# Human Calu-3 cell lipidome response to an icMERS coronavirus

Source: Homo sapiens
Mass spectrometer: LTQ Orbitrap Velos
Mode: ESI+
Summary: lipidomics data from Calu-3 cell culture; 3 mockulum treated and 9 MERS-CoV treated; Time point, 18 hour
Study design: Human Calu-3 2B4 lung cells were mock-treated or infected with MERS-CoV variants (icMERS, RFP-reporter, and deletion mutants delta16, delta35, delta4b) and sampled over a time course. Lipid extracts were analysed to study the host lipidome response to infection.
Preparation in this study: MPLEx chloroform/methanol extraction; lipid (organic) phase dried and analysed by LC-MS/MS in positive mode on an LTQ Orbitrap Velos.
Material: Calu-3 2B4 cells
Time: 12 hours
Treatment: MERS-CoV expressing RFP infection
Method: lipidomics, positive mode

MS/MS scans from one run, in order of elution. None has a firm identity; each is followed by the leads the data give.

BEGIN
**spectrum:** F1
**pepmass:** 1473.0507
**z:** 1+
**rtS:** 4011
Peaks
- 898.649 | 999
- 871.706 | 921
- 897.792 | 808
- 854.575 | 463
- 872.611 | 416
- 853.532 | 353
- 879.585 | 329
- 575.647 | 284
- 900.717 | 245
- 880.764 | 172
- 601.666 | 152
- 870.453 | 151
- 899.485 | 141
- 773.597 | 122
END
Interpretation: Best ion formula, uncertain: C81H152NO17P2+. Much of the strong signal is not assigned to this ion.

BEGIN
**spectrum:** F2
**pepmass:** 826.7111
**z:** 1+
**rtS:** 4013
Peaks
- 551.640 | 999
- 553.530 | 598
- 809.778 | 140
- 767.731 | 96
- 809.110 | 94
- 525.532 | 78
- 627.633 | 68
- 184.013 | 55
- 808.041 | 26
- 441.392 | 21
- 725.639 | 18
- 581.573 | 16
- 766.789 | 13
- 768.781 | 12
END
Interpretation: Ion formula C49H96NO8+; adduct and structure open. A better scan would help confirm this.

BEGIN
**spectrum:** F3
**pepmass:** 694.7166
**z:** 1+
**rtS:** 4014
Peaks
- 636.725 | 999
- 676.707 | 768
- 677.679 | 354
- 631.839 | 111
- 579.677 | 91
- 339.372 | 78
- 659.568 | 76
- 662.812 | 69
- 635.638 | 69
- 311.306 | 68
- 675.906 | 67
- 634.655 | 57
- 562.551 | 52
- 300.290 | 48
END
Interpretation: Likely inorganic or metal-containing ion. Confidence 0.65.

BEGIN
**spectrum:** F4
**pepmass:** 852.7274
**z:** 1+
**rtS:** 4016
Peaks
- 577.580 | 999
- 579.517 | 396
- 553.521 | 296 C35H69O4+
- 835.812 | 86
- 835.200 | 73
- 793.686 | 36
- 578.204 | 36
- 809.678 | 24
- 792.714 | 23
- 711.690 | 22
- 183.990 | 18
- 551.497 | 15
- 833.788 | 14
- 705.707 | 12
END
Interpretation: Best ion formula, uncertain: C51H98NO8+. A better scan would help confirm this. Confidence 0.90.

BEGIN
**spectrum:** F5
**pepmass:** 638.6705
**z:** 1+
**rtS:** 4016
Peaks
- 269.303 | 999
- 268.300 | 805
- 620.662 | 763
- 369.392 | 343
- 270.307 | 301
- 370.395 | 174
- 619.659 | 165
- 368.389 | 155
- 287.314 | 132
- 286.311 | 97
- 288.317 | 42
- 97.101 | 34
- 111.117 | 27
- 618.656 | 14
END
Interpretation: Best ion formula, uncertain: C42H86NO2+. The selected precursor is its M+2 isotope peak.

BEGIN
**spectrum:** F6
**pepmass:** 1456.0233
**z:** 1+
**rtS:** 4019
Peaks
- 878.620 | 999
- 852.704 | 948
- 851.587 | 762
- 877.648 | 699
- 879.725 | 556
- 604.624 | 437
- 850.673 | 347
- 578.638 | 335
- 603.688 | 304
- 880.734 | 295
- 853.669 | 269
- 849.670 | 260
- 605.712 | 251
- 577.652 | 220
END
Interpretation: Best ion formula, uncertain: C81H149O17P2+. Another ion of the same compound would help confirm this. Much of the strong signal is not assigned to this ion.

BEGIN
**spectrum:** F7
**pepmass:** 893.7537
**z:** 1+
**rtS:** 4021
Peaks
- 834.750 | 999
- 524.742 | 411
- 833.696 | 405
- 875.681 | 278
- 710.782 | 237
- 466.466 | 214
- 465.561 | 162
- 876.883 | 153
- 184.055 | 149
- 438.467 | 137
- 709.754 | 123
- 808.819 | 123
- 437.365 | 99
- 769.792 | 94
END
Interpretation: Best ion formula, uncertain: C53H101N2O8+. Another ion of the same compound would help confirm this.

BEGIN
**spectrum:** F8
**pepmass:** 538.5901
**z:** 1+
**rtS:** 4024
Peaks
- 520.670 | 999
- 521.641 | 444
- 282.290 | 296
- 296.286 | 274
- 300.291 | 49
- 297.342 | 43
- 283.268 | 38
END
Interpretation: Best ion formula, uncertain: C36H76NO+. A better scan would help confirm this.

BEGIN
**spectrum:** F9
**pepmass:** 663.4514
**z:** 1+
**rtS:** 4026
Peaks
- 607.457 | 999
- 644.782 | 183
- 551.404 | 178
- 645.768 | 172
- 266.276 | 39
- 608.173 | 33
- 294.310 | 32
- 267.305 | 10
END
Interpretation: Best ion formula, uncertain: C42H64O4P+. A better scan would help confirm this. Much of the strong signal is not assigned to this ion.

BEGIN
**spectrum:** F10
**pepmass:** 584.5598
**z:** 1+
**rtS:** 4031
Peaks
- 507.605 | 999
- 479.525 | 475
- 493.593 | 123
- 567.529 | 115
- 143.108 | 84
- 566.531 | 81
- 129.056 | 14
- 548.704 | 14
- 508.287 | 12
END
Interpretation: Best ion formula, uncertain: C36H74NO4+. Much of the strong signal is not assigned to this ion.

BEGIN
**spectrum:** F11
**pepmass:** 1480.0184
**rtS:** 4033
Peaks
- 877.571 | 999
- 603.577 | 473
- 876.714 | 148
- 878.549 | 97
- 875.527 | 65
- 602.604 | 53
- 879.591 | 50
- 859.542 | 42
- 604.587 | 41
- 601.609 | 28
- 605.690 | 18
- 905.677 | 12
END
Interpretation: Best ion formula, uncertain: C81H148NaO17P2+. The selected precursor is its M+2 isotope peak.

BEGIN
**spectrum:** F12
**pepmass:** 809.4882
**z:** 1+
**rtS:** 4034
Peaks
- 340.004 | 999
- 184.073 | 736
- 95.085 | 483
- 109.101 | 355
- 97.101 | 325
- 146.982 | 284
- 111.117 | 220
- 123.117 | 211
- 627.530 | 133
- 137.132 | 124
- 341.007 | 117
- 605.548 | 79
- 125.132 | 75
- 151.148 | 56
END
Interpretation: By mass alone: 151.148 C11H19+, 137.132 C10H17+, 125.132 C9H17+, 123.117 C9H15+, 111.117 C8H15+, 109.101 C8H13+, 97.101 C7H13+, 95.085 C7H11+.

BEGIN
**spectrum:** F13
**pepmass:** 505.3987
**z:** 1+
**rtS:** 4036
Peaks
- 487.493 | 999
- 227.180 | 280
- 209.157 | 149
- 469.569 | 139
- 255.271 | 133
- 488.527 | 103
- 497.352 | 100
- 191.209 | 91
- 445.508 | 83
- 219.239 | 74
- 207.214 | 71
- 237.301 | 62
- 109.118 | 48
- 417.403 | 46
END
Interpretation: Best ion formula, uncertain: C30H53N2O4+. A better scan would help confirm this. Much of the strong signal is not assigned to this ion.

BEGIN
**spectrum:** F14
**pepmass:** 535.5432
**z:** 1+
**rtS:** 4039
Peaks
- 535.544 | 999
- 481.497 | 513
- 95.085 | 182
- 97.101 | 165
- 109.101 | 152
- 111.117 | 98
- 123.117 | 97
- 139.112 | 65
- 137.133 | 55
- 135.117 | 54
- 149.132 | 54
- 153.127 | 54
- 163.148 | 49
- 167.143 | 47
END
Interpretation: Likely inorganic or metal-containing ion. A better scan would help confirm this. Confidence 0.75.

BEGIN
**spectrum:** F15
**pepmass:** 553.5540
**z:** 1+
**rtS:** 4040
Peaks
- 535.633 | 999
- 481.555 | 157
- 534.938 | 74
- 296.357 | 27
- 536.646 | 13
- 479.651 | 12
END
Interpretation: Likely inorganic or metal-containing ion. Confidence 0.65.

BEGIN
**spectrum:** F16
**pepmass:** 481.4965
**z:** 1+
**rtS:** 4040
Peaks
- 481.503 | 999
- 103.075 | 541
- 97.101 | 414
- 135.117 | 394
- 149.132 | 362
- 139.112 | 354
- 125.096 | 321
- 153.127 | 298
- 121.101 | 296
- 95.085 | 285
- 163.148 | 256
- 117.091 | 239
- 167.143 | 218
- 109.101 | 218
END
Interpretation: Ranked ion formulas (unconfirmed): C32H65O2+ (score 0.89, explains 100%). The first would be C32H64O2 as [M+H]+. Assuming C32H65O2+: fragment formulas: 167.143 C11H19O+, 163.148 C12H19+, 153.127 C10H17O+, 149.132 C11H17+, 139.112 C9H15O+, 135.117 C10H15+, 125.096 C8H13O+, 121.101 C9H13+, 117.091 C6H13O2+, 109.101 C8H13+, 103.075 C5H11O2+, 97.101 C7H13+, 95.085 C7H11+.

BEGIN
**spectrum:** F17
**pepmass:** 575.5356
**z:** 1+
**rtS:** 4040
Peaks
- 575.539 | 999 C36H72NaO3+ (precursor)
- 95.085 | 423 C7H11+
- 121.101 | 342 C9H13+
- 109.101 | 301 C8H13+
- 135.117 | 280 C10H15+
- 97.101 | 250 C7H13+
- 123.117 | 201 C9H15+
- 149.132 | 140 C11H17+
- 93.069 | 135 C7H9+
- 107.085 | 134 C8H11+
- 137.133 | 109 C10H17+
- 111.116 | 105 C8H15+
- 265.254 | 59
- 163.148 | 55 C12H19+
END
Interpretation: Best ion formula, uncertain: C36H72NaO3+. Another ion of the same compound would help confirm this. Confidence 0.66.

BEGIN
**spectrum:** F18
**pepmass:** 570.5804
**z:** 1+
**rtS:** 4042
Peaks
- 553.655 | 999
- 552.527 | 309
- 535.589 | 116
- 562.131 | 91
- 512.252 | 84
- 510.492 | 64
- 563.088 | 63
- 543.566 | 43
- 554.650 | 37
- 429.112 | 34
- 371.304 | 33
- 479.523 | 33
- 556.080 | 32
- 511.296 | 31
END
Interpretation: Best ion formula, uncertain: C36H76NO3+. A better scan would help confirm this. Much of the strong signal is not assigned to this ion.

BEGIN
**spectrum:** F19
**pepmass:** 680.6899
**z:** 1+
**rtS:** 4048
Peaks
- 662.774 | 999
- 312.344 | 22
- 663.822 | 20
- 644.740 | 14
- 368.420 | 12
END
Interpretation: Ion formula C44H90NO3+; adduct and structure open. A better scan would help confirm this. Much of the strong signal is not assigned to this ion.

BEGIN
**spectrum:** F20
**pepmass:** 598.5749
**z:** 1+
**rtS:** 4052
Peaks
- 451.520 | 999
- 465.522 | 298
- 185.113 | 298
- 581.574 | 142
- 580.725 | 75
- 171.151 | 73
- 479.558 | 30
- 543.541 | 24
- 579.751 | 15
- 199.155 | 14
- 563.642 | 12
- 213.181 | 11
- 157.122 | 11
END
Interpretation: Likely inorganic or metal-containing ion. Confidence 0.65.

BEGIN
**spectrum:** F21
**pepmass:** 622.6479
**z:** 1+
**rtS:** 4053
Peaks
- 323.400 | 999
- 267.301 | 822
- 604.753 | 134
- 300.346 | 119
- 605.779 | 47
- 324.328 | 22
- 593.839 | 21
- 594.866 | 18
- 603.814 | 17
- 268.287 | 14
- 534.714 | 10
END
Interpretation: Best ion formula, uncertain: C41H84NO2+. A better scan would help confirm this. Much of the strong signal is not assigned to this ion.

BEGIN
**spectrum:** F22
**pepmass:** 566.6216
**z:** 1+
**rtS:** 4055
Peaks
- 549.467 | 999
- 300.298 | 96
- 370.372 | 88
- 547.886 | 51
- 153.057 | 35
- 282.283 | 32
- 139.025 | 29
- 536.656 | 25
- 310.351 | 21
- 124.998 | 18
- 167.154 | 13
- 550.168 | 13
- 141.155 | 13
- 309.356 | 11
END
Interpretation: Best ion formula, uncertain: C38H80NO+. A better scan would help confirm this. Much of the strong signal is not assigned to this ion.

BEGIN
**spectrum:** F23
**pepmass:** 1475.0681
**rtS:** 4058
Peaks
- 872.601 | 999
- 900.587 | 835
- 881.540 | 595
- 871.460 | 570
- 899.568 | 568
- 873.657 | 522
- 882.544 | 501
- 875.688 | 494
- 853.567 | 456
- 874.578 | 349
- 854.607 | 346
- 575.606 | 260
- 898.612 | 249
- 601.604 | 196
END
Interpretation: Best ion formula, uncertain: C81H154NO17P2+. A better scan would help confirm this. Much of the strong signal is not assigned to this ion.

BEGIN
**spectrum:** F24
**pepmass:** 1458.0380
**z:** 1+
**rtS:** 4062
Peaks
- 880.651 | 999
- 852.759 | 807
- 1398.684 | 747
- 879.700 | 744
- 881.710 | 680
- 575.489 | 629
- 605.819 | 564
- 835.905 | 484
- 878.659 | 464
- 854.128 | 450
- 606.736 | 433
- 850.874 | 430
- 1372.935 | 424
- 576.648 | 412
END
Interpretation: Best ion formula, uncertain: C81H151O17P2+. Another ion of the same compound would help confirm this. Much of the strong signal is not assigned to this ion.

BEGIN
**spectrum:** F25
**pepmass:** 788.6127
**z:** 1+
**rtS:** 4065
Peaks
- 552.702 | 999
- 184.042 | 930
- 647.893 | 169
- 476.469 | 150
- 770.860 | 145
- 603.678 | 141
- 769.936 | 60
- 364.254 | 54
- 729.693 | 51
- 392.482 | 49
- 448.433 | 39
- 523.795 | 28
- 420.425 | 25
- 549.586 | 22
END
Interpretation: Best ion formula, uncertain: C44H87NO8P+. A better scan would help confirm this. Much of the strong signal is not assigned to this ion.

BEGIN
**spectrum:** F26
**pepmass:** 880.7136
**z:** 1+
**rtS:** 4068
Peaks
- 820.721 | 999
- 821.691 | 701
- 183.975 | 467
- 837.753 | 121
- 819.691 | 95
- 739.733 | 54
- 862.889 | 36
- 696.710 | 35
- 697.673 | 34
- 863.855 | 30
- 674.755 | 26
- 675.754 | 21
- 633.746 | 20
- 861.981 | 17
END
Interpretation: Best ion formula, uncertain: C50H100NNaO7P+. Another ion of the same compound would help confirm this.

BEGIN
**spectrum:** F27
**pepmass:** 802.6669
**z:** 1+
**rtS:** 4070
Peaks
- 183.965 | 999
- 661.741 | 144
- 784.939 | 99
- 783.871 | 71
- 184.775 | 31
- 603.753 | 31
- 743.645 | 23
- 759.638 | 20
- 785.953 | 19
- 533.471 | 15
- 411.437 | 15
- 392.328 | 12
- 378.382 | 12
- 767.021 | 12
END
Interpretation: Best ion formula, uncertain: C46H93NO7P+. A better scan would help confirm this.

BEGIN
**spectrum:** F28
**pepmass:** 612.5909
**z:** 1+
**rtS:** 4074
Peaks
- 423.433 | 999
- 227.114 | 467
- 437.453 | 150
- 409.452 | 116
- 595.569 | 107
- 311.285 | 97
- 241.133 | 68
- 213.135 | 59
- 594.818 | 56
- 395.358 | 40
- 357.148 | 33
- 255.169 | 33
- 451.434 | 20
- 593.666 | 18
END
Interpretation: Best ion formula, uncertain: C38H78NO4+. A better scan would help confirm this. Much of the strong signal is not assigned to this ion.

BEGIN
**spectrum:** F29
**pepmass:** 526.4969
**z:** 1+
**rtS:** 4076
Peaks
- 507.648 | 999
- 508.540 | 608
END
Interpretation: Likely inorganic or metal-containing ion. A better scan would help confirm this. Confidence 0.54.
